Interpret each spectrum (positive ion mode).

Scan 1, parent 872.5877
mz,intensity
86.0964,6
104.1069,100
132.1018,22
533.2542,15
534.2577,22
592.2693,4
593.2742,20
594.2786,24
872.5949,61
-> Low-mass fragments fit 132.1018 C6H14NO2+, 104.1069 C5H14NO+, 86.0964 C5H12N+. No formula scored well. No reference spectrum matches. It comes off at 9.7 min.

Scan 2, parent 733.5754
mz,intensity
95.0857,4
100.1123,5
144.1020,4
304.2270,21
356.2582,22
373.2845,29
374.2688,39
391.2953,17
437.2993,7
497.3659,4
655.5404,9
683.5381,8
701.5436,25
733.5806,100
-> Low-mass fragments fit 144.1020 C7H14NO2+, 100.1123 C6H14N+, 95.0857 C7H11+. No formula scored well. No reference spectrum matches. It comes off at 10.3 min.

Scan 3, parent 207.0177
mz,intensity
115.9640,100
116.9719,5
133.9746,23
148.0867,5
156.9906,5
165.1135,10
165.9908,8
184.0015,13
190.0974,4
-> No formula scored well. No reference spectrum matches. It comes off at 13.8 min.

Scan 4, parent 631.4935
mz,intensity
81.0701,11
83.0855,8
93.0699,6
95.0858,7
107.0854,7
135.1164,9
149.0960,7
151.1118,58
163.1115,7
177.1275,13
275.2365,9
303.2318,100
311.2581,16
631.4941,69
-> Candidate ion formulas, none certain: C39H67O6+ (score 0.83, explains 97%). Top candidate: [M+H]+ of C39H66O6. If C39H67O6+: fragments: 311.2581 C19H35O3+, 303.2318 C20H31O2+, 275.2365 C19H31O+, 177.1275 C12H17O+, 163.1115 C11H15O+, 151.1118 C10H15O+, 149.0960 C10H13O+, 135.1164 C10H15+, 107.0854 C8H11+, 95.0858 C7H11+, 93.0699 C7H9+, 83.0855 C6H11+, 81.0701 C6H9+. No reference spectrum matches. It comes off at 10.1 min.

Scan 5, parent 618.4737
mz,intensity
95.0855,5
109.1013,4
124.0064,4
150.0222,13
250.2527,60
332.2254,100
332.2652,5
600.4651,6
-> Tentatively Flavocristamide A, CC(C)CCCCCCCCCC=CC(O)C(CS(=O)(=O)O)NC(=O)CC(O)CCCCCCCCCCCC(C)C or a related isomer (C34H67NO6S, [M+H]+). Likely class: Fatty Acyls. Estimated probability 0.51. It comes off at 9.6 min.
Assigned peaks: 600.4651 = C34H66NO5S+ (H2O lost); 332.2254 = C17H34NO3S+; 250.2527 = C17H32N+; 150.0222 = C4H8NO3S+; 124.0064 = C2H6NO3S+; 109.1013 = C8H13+; 95.0855 = C7H11+
Possible structures for C34H67NO6S [M+H]+ (probability): Flavocristamide A, CC(C)CCCCCCCCCC=CC(O)C(CS(=O)(=O)O)NC(=O)CC(O)CCCCCCCCCCCC(C)C 0.51; CCCCCCCCCCCCC=CC(O)C(CS(=O)(=O)O)NC(=O)C(O)CCCCCCCCCCCCCCC 0.05; not listed 0.44

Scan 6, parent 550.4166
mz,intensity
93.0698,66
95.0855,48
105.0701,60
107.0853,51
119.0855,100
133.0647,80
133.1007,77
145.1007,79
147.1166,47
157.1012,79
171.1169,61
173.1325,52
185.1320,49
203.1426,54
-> Low-mass fragments fit 173.1325 C13H17+, 171.1169 C13H15+, 157.1012 C12H13+, 147.1166 C11H15+, 145.1007 C11H13+, 133.1007 C10H13+, 119.0855 C9H11+, 107.0853 C8H11+, 105.0701 C8H9+, 95.0855 C7H11+, 93.0698 C7H9+. No formula scored well. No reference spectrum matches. It comes off at 11.0 min.

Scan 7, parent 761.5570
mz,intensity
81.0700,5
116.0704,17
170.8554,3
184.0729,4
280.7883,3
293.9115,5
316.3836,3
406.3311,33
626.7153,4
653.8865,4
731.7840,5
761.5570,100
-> Low-mass fragments fit 116.0704 C5H10NO2+, 81.0700 C6H9+. No formula scored well. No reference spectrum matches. It comes off at 11.0 min.

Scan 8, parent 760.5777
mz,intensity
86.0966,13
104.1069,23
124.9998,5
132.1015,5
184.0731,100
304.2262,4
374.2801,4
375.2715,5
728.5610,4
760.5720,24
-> Low-mass fragments fit 104.1069 C5H14NO+, 86.0966 C5H12N+. No formula scored well. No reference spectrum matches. It comes off at 10.2 min.

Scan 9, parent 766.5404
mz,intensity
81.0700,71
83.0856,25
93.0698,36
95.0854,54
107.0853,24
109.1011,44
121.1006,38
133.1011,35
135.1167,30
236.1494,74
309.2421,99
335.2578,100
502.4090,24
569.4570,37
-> Ion C43H77NO8P+, likely [M+H]+ of C43H76NO8P; structure open. This scan alone may not settle the call. Estimated probability 0.78. It comes off at 9.7 min.
Assigned peaks: 569.4570 = C37H61O4+ (C6H16NO4P lost); 335.2578 = C21H35O3+; 309.2421 = C19H33O3+; 236.1494 = C10H22NO5+; 135.1167 = C10H15+; 133.1011 = C10H13+; 121.1006 = C9H13+; 109.1011 = C8H13+; 107.0853 = C8H11+; 95.0854 = C7H11+; 93.0698 = C7H9+; 83.0856 = C6H11+; 81.0700 = C6H9+

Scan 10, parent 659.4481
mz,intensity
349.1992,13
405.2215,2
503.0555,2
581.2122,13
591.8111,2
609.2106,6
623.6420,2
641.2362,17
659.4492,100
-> Composition C37H64NaO8+; not identified further. This ion alone may not settle the call. It comes off at 9.5 min.

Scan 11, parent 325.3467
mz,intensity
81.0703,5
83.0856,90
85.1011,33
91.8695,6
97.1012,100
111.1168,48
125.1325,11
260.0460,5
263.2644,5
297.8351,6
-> A weak lead: FOH 22:1, C22H44O, [M+H]+. Estimated probability 0.52. It comes off at 9.6 min.
Assigned peaks: 125.1325 = C9H17+; 111.1168 = C8H15+; 97.1012 = C7H13+; 85.1011 = C6H13+; 83.0856 = C6H11+; 81.0703 = C6H9+

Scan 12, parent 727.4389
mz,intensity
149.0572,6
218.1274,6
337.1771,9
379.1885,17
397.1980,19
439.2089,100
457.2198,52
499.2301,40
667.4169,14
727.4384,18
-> Ion formula probably C40H64NaO10+. Estimated probability 0.76. It comes off at 10.0 min.
Assigned peaks: 727.4384 = precursor; 667.4169 = C38H60NaO8+ (C2H4O2 lost); 499.2301 = C26H36NaO8+; 457.2198 = C24H34NaO7+; 439.2089 = C24H32NaO6+; 397.1980 = C22H30NaO5+; 379.1885 = C22H28NaO4+; 337.1771 = C20H26NaO3+; 149.0572 = C7H10NaO2+

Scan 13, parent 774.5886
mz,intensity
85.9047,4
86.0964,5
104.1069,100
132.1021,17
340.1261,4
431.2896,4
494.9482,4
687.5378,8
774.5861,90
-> Low-mass fragments fit 132.1021 C6H14NO2+, 104.1069 C5H14NO+. No formula scored well. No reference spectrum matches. It comes off at 10.6 min.

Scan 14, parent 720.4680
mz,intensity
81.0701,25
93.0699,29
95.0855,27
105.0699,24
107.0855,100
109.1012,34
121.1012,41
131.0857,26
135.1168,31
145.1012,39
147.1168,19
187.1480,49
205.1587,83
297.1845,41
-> Ion C40H66NO10+, likely [M+NH4]+ of C40H62O10; structure open. Estimated probability 0.77. It comes off at 9.5 min.
Assigned peaks: 297.1845 = C20H25O2+; 205.1587 = C14H21O+; 187.1480 = C14H19+; 147.1168 = C11H15+; 145.1012 = C11H13+; 135.1168 = C10H15+; 131.0857 = C10H11+; 121.1012 = C9H13+; 109.1012 = C8H13+; 107.0855 = C8H11+; 105.0699 = C8H9+; 95.0855 = C7H11+; 93.0699 = C7H9+; 81.0701 = C6H9+

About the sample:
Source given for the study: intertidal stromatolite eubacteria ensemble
Mass spectrometer: Q Exactive
Study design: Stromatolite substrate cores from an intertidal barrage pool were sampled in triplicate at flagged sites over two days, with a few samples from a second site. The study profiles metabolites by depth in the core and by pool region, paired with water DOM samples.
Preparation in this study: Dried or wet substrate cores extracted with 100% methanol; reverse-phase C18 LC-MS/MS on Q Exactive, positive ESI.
Material: stromatolite substrate core
Core depth: top
Extract: methanol (100%)
Method: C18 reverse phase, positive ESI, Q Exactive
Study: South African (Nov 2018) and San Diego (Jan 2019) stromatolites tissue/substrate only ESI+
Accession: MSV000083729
